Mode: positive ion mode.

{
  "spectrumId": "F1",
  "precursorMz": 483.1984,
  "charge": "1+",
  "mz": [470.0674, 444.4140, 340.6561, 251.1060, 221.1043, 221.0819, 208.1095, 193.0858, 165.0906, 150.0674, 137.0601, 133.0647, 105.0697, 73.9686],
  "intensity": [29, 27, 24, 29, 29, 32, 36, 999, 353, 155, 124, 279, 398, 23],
  "annotation": ["", "", "", "", "", "", "", "C11H13O3+", "C10H13O2+", "C9H10O2+•", "C8H9O2+", "C9H9O+", "C8H9+", ""]
}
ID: [M+Na]+ of C25H32O8; best candidate, uncertain: C=CCc1cc(OC)c(OC(C)C(OC(C)=O)c2cc(OC)c(OC)c(OC)c2)c(OC)c1. Class: Benzene and substituted derivatives. Elutes at 6.2 min.
Candidates for C25H32O8 [M+Na]+, with the chance of each: C=CCc1cc(OC)c(OC(C)C(OC(C)=O)c2cc(OC)c(OC)c(OC)c2)c(OC)c1: 68%; none of these: 32%

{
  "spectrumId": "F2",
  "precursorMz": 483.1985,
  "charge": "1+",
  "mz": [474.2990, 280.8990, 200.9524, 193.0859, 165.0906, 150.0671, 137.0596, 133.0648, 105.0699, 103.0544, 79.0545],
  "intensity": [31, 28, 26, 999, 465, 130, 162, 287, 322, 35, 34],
  "annotation": ["", "", "", "C11H13O3+", "C10H13O2+", "C9H10O2+•", "C8H9O2+", "C9H9O+", "C8H9+", "", ""]
}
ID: [M+Na]+ of C25H32O8; best candidate, uncertain: C=CCc1cc(OC)c(OC(C)C(OC(C)=O)c2cc(OC)c(OC)c(OC)c2)c(OC)c1. Class: Benzene and substituted derivatives. Elutes at 6.3 min.
Candidates for C25H32O8 [M+Na]+, with the chance of each: C=CCc1cc(OC)c(OC(C)C(OC(C)=O)c2cc(OC)c(OC)c(OC)c2)c(OC)c1: 68%; none of these: 32%

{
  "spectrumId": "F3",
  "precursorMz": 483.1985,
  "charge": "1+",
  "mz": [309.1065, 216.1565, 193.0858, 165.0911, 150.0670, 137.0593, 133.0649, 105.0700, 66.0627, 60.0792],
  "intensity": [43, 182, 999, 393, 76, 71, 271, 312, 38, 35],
  "annotation": ["", "", "C11H13O3+", "C10H13O2+", "", "C8H9O2+", "C9H9O+", "C8H9+", "", ""]
}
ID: [M+Na]+ of C25H32O8; best candidate, uncertain: C=CCc1cc(OC)c(OC(C)C(OC(C)=O)c2cc(OC)c(OC)c(OC)c2)c(OC)c1. Class: Benzene and substituted derivatives. Elutes at 6.3 min.
Candidates for C25H32O8 [M+Na]+, with the chance of each: C=CCc1cc(OC)c(OC(C)C(OC(C)=O)c2cc(OC)c(OC)c(OC)c2)c(OC)c1: 67%; none of these: 33%

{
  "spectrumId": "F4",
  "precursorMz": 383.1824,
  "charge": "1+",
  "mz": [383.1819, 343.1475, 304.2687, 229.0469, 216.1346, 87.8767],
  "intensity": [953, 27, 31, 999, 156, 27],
  "annotation": ["C21H28NaO5+ precursor", "", "", "C11H10NaO4+", "", ""]
}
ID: Likely formula C21H28O5 ([M+Na]+, ion C21H28NaO5+). Elutes at 6.3 min.
Candidates for C21H28O5 [M+Na]+, with the chance of each: COc1c(C)c2c(c(O)c1CC=C(C)CCCC(C)C(C)=O)C(=O)OC2: 40%; COc1c(C)c2c(c(O)c1CC=C(C)CCC=C(C)CCO)C(=O)OC2: 13%; C=C(O)C(C)CCCC(C)=CCc1c(O)c2c(c(C)c1OC)COC2=O: 6%; none of these: 41%

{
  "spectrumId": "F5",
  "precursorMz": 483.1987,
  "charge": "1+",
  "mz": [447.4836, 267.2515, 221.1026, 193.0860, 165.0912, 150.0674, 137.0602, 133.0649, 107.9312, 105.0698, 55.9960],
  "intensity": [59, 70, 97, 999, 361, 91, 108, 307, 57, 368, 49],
  "annotation": ["", "", "C9H17O6+", "C11H13O3+", "C10H13O2+", "", "C8H9O2+", "C9H9O+", "", "C8H9+", ""]
}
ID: [M+Na]+ of C25H32O8; best candidate, uncertain: C=CCc1cc(OC)c(OC(C)C(OC(C)=O)c2cc(OC)c(OC)c(OC)c2)c(OC)c1. Class: Benzene and substituted derivatives. Elutes at 6.4 min.
Candidates for C25H32O8 [M+Na]+, with the chance of each: C=CCc1cc(OC)c(OC(C)C(OC(C)=O)c2cc(OC)c(OC)c(OC)c2)c(OC)c1: 67%; none of these: 33%

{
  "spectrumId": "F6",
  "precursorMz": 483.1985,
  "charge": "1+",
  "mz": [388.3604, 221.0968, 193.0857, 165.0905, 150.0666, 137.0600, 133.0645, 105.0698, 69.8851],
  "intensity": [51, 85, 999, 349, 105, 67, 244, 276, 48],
  "annotation": ["", "C16H13O+", "C11H13O3+", "C10H13O2+", "C9H10O2+•", "C8H9O2+", "C9H9O+", "C8H9+", ""]
}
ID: [M+Na]+ of C25H32O8; best candidate, uncertain: C=CCc1cc(OC)c(OC(C)C(OC(C)=O)c2cc(OC)c(OC)c(OC)c2)c(OC)c1. Class: Benzene and substituted derivatives. Elutes at 6.4 min.
Candidates for C25H32O8 [M+Na]+, with the chance of each: C=CCc1cc(OC)c(OC(C)C(OC(C)=O)c2cc(OC)c(OC)c(OC)c2)c(OC)c1: 68%; none of these: 32%

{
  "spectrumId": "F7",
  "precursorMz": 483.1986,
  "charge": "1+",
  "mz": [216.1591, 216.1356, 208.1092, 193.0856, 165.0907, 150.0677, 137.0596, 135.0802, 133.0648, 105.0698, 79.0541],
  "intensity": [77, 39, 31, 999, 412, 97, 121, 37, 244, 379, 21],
  "annotation": ["", "", "", "C11H13O3+", "C10H13O2+", "", "C8H9O2+", "", "C9H9O+", "C8H9+", ""]
}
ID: [M+Na]+ of C25H32O8; best candidate, uncertain: C=CCc1cc(OC)c(OC(C)C(OC(C)=O)c2cc(OC)c(OC)c(OC)c2)c(OC)c1. Class: Benzene and substituted derivatives. Elutes at 6.2 min.
Candidates for C25H32O8 [M+Na]+, with the chance of each: C=CCc1cc(OC)c(OC(C)C(OC(C)=O)c2cc(OC)c(OC)c(OC)c2)c(OC)c1: 68%; none of these: 32%

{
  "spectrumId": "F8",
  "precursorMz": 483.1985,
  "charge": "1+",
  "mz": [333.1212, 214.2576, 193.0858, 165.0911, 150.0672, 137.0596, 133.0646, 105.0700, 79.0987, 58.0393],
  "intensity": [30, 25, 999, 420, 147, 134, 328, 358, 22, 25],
  "annotation": ["", "", "C11H13O3+", "C10H13O2+", "C9H10O2+•", "C8H9O2+", "C9H9O+", "C8H9+", "", ""]
}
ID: [M+Na]+ of C25H32O8; best candidate, uncertain: C=CCc1cc(OC)c(OC(C)C(OC(C)=O)c2cc(OC)c(OC)c(OC)c2)c(OC)c1. Class: Benzene and substituted derivatives. Elutes at 6.2 min.
Candidates for C25H32O8 [M+Na]+, with the chance of each: C=CCc1cc(OC)c(OC(C)C(OC(C)=O)c2cc(OC)c(OC)c(OC)c2)c(OC)c1: 68%; none of these: 32%

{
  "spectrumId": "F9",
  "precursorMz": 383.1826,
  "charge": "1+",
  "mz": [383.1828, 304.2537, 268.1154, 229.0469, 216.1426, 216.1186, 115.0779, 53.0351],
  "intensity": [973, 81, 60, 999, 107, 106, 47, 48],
  "annotation": ["C21H28NaO5+ precursor", "", "", "C11H10NaO4+", "", "", "", ""]
}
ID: Likely formula C21H28O5 ([M+Na]+, ion C21H28NaO5+). This scan alone may not settle the call. Elutes at 6.4 min.
Candidates for C21H28O5 [M+Na]+, with the chance of each: COc1c(C)c2c(c(O)c1CC=C(C)CCCC(C)C(C)=O)C(=O)OC2: 37%; COc1c(C)c2c(c(O)c1CC=C(C)CCC=C(C)CCO)C(=O)OC2: 18%; none of these: 45%

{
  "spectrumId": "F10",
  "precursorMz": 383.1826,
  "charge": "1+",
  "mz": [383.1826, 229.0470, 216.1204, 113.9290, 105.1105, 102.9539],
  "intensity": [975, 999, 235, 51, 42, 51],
  "annotation": ["C21H28NaO5+ precursor", "C11H10NaO4+", "", "", "", ""]
}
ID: Likely formula C21H28O5 ([M+Na]+, ion C21H28NaO5+). Elutes at 6.4 min.
Candidates for C21H28O5 [M+Na]+, with the chance of each: COc1c(C)c2c(c(O)c1CC=C(C)CCCC(C)C(C)=O)C(=O)OC2: 48%; COc1c(C)c2c(c(O)c1CC=C(C)CCC=C(C)CCO)C(=O)OC2: 27%; none of these: 25%

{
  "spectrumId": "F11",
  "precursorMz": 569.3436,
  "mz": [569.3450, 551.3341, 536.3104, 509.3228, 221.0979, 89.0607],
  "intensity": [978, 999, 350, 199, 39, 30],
  "annotation": ["C32H50NaO7+ precursor", "C32H48NaO6+ (loss of H2O)", "", "C30H46NaO5+ (loss of C2H4O2)", "", ""]
}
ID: Ion formula probably C32H50NaO7+. Elutes at 6.2 min.
Candidates for C32H50O7 [M+Na]+, with the chance of each: CC(=O)OC(C1CC(C)C2C(O)(O1)C(O)C1(C)C3=C(CCC21C)CC12CCC(O1)C(C)(C)C2CC3)C(C)(C)O: 26%; CC(=O)OC1CCC23CC24CCC2(C)C5C(C)CC6OC5(OC6C(C)(C)O)C(O)C2(C)C4C(O)CC3C1(C)C: 7%; CC(=O)OC(C)(C)C1OC23OC1CC(C)C2C1(C)CCC24CC25CCC(O)C(C)(C)C5CC(O)C4C1(C)C3O: 5%; none of these: 62%

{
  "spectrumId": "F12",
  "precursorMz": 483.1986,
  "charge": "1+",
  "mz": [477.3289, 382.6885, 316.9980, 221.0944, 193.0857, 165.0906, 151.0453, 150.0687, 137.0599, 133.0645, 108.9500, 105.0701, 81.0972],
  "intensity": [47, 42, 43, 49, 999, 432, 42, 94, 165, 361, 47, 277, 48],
  "annotation": ["", "", "", "C14H14NaO+", "C11H13O3+", "C10H13O2+", "", "", "C8H9O2+", "C9H9O+", "", "C8H9+", ""]
}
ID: [M+Na]+ of C25H32O8; best candidate, uncertain: C=CCc1cc(OC)c(OC(C)C(OC(C)=O)c2cc(OC)c(OC)c(OC)c2)c(OC)c1. Class: Benzene and substituted derivatives. Elutes at 6.4 min.
Candidates for C25H32O8 [M+Na]+, with the chance of each: C=CCc1cc(OC)c(OC(C)C(OC(C)=O)c2cc(OC)c(OC)c(OC)c2)c(OC)c1: 67%; none of these: 33%

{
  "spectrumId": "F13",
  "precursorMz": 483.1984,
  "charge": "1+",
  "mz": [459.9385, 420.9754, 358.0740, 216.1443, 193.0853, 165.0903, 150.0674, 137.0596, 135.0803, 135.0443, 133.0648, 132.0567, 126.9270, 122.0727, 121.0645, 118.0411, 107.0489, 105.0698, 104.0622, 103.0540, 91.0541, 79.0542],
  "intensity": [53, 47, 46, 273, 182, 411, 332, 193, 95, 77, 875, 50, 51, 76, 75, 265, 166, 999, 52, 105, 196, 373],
  "annotation": ["", "", "", "", "C11H13O3+", "C10H13O2+", "C9H10O2+•", "C8H9O2+", "C9H11O+", "C8H7O2+", "C9H9O+", "", "", "", "C8H9O+", "C8H6O+•", "C7H7O+", "C8H9+", "", "C8H7+", "C7H7+", "C6H7+"]
}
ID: [M+Na]+ of C25H32O8; best candidate, uncertain: C=CCc1cc(OC)c(OC(C)C(OC(C)=O)c2cc(OC)c(OC)c(OC)c2)c(OC)c1. Class: Benzene and substituted derivatives. Elutes at 6.2 min.
Candidates for C25H32O8 [M+Na]+, with the chance of each: C=CCc1cc(OC)c(OC(C)C(OC(C)=O)c2cc(OC)c(OC)c(OC)c2)c(OC)c1: 58%; none of these: 42%

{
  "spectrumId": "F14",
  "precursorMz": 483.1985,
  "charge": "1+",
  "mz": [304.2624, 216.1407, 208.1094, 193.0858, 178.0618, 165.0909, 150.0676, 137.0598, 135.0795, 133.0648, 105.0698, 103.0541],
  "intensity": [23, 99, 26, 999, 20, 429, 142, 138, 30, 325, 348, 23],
  "annotation": ["", "", "", "C11H13O3+", "", "C10H13O2+", "C9H10O2+•", "C8H9O2+", "", "C9H9O+", "C8H9+", ""]
}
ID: [M+Na]+ of C25H32O8; best candidate, uncertain: C=CCc1cc(OC)c(OC(C)C(OC(C)=O)c2cc(OC)c(OC)c(OC)c2)c(OC)c1. Class: Benzene and substituted derivatives. Elutes at 6.2 min.
Candidates for C25H32O8 [M+Na]+, with the chance of each: C=CCc1cc(OC)c(OC(C)C(OC(C)=O)c2cc(OC)c(OC)c(OC)c2)c(OC)c1: 68%; none of these: 32%

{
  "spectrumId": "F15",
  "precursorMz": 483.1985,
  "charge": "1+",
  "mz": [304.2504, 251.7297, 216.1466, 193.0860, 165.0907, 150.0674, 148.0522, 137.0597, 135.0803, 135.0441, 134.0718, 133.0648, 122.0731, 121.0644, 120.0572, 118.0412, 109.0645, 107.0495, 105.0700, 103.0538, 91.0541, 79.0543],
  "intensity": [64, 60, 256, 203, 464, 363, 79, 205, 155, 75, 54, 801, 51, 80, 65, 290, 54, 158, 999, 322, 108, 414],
  "annotation": ["", "", "", "C11H13O3+", "C10H13O2+", "C9H10O2+•", "", "C8H9O2+", "C9H11O+", "C8H7O2+", "", "C9H9O+", "", "C8H9O+", "", "C8H6O+•", "C7H9O+", "C7H7O+", "C8H9+", "C8H7+", "C7H7+", "C6H7+"]
}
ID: [M+Na]+ of C25H32O8; best candidate, uncertain: C=CCc1cc(OC)c(OC(C)C(OC(C)=O)c2cc(OC)c(OC)c(OC)c2)c(OC)c1. Class: Benzene and substituted derivatives. Elutes at 6.2 min.
Candidates for C25H32O8 [M+Na]+, with the chance of each: C=CCc1cc(OC)c(OC(C)C(OC(C)=O)c2cc(OC)c(OC)c(OC)c2)c(OC)c1: 58%; none of these: 42%

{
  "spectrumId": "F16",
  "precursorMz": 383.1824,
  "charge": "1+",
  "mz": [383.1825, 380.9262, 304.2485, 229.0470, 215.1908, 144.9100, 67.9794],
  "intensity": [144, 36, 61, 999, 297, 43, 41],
  "annotation": ["C21H28NaO5+ precursor", "", "", "C11H10NaO4+", "", "", ""]
}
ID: Ion formula probably C21H28NaO5+. Elutes at 6.2 min.
Candidates for C21H28O5 [M+Na]+, with the chance of each: COc1c(C)c2c(c(O)c1CC=C(C)CCCC(C)C(C)=O)C(=O)OC2: 27%; C=C(O)C(C)CCCC(C)=CCc1c(O)c2c(c(C)c1OC)COC2=O: 5%; none of these: 68%

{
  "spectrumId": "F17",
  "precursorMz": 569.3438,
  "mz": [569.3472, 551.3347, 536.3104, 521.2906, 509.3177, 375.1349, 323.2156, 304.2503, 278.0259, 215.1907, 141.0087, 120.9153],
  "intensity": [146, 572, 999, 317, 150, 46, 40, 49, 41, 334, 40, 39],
  "annotation": ["C32H50NaO7+ precursor", "C32H48NaO6+ (loss of H2O)", "", "", "", "", "", "", "", "", "", ""]
}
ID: Ion formula probably C32H50NaO7+. This scan alone may not settle the call. Elutes at 6.2 min.
Candidates for C32H50O7 [M+Na]+, with the chance of each: CC(=O)OC(C1CC(C)C2C(O)(O1)C(O)C1(C)C3=C(CCC21C)CC12CCC(O1)C(C)(C)C2CC3)C(C)(C)O: 21%; CC(=O)OC1CCC23CC24CCC2(C)C5C(C)CC6OC5(OC6C(C)(C)O)C(O)C2(C)C4C(O)CC3C1(C)C: 6%; CC(=O)OC(C)(C)C1OC23OC1CC(C)C2C1(C)CCC24CC25CCC(O)C(C)(C)C5CC(O)C4C1(C)C3O: 4%; none of these: 69%

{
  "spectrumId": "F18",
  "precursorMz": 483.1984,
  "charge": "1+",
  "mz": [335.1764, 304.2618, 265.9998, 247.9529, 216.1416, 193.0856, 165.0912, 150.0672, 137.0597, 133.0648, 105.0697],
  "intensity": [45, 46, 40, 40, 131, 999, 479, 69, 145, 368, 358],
  "annotation": ["", "", "", "", "", "C11H13O3+", "C10H13O2+", "", "C8H9O2+", "C9H9O+", "C8H9+"]
}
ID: [M+Na]+ of C25H32O8; best candidate, uncertain: C=CCc1cc(OC)c(OC(C)C(OC(C)=O)c2cc(OC)c(OC)c(OC)c2)c(OC)c1. Class: Benzene and substituted derivatives. Elutes at 6.3 min.
Candidates for C25H32O8 [M+Na]+, with the chance of each: C=CCc1cc(OC)c(OC(C)C(OC(C)=O)c2cc(OC)c(OC)c(OC)c2)c(OC)c1: 67%; none of these: 33%

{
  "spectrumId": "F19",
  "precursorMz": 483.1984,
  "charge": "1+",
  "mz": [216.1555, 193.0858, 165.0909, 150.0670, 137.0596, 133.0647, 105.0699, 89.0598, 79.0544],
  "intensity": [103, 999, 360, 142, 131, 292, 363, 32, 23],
  "annotation": ["", "C11H13O3+", "C10H13O2+", "C9H10O2+•", "C8H9O2+", "C9H9O+", "C8H9+", "", ""]
}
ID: [M+Na]+ of C25H32O8; best candidate, uncertain: C=CCc1cc(OC)c(OC(C)C(OC(C)=O)c2cc(OC)c(OC)c(OC)c2)c(OC)c1. Class: Benzene and substituted derivatives. Elutes at 6.2 min.
Candidates for C25H32O8 [M+Na]+, with the chance of each: C=CCc1cc(OC)c(OC(C)C(OC(C)=O)c2cc(OC)c(OC)c(OC)c2)c(OC)c1: 68%; none of these: 32%

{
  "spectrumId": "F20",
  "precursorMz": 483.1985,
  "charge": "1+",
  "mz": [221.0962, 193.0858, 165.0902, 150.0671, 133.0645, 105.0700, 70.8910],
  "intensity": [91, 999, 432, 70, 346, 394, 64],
  "annotation": ["C16H13O+", "C11H13O3+", "C10H13O2+", "", "C9H9O+", "C8H9+", ""]
}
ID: [M+Na]+ of C25H32O8; best candidate, uncertain: C=CCc1cc(OC)c(OC(C)C(OC(C)=O)c2cc(OC)c(OC)c(OC)c2)c(OC)c1. Class: Benzene and substituted derivatives. Elutes at 6.3 min.
Candidates for C25H32O8 [M+Na]+, with the chance of each: C=CCc1cc(OC)c(OC(C)C(OC(C)=O)c2cc(OC)c(OC)c(OC)c2)c(OC)c1: 68%; none of these: 32%

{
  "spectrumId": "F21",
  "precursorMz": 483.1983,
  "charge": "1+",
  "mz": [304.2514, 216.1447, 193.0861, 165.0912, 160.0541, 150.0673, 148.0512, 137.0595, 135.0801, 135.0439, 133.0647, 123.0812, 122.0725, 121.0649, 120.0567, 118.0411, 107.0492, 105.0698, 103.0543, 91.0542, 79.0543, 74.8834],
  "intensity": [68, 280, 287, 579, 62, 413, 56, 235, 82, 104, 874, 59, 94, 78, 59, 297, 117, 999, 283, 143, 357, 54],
  "annotation": ["", "", "C11H13O3+", "C10H13O2+", "", "C9H10O2+•", "", "C8H9O2+", "C9H11O+", "C8H7O2+", "C9H9O+", "C8H11O+", "", "C8H9O+", "", "C8H6O+•", "C7H7O+", "C8H9+", "C8H7+", "C7H7+", "C6H7+", ""]
}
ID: [M+Na]+ of C25H32O8; best candidate, uncertain: C=CCc1cc(OC)c(OC(C)C(OC(C)=O)c2cc(OC)c(OC)c(OC)c2)c(OC)c1. Class: Benzene and substituted derivatives. Elutes at 6.2 min.
Candidates for C25H32O8 [M+Na]+, with the chance of each: C=CCc1cc(OC)c(OC(C)C(OC(C)=O)c2cc(OC)c(OC)c(OC)c2)c(OC)c1: 58%; none of these: 42%

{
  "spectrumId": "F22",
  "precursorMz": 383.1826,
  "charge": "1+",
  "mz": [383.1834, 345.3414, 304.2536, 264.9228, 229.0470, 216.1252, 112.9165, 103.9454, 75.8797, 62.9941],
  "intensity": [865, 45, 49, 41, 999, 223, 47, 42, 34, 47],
  "annotation": ["C21H28NaO5+ precursor", "", "", "", "C11H10NaO4+", "", "", "", "", ""]
}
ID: Ion formula probably C21H28NaO5+. Elutes at 6.4 min.
Candidates for C21H28O5 [M+Na]+, with the chance of each: COc1c(C)c2c(c(O)c1CC=C(C)CCCC(C)C(C)=O)C(=O)OC2: 27%; C=C(O)C(C)CCCC(C)=CCc1c(O)c2c(c(C)c1OC)COC2=O: 5%; COc1c(C)c2c(c(O)c1CC=C(C)CCC=C(C)CCO)C(=O)OC2: 4%; none of these: 64%

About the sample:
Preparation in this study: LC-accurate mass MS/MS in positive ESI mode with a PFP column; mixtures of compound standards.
Sample metadata: method: positive ESI, PFP column; run type: standard; material: mixture of reference compounds (metabolites and exposome chemicals)
Title: 2022 CASMI Contest - Raw Data
